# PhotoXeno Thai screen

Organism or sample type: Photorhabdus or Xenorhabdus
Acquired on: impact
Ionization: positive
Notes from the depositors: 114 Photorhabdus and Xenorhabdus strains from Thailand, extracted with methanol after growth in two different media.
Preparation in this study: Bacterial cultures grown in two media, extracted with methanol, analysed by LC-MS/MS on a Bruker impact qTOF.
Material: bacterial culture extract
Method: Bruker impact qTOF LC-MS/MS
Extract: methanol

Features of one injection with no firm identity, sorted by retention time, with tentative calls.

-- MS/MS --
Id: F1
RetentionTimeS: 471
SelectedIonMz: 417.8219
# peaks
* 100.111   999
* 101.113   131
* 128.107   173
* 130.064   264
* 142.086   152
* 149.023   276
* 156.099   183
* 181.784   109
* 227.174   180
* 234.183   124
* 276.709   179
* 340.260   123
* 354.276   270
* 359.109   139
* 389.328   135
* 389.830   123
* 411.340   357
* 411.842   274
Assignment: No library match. No confident formula. Losses from the precursor: CO to 389.830. Low-mass fragments fit 100.111 C6H14N+.

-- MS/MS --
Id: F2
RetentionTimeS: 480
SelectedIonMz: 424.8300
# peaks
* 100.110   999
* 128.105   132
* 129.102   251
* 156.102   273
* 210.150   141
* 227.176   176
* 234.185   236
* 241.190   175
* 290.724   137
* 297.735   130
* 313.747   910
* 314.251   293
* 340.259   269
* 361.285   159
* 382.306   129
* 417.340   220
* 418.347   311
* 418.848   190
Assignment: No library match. No confident formula. Low-mass fragments fit 100.110 C6H14N+.

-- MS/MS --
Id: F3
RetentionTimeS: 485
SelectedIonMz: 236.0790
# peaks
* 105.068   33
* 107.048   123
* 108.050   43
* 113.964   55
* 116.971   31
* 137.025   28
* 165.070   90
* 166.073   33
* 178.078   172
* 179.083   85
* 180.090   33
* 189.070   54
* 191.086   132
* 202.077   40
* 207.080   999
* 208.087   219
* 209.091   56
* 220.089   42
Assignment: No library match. Tentative formulas, best first: C14H10N3O+ (38% of fragment height).
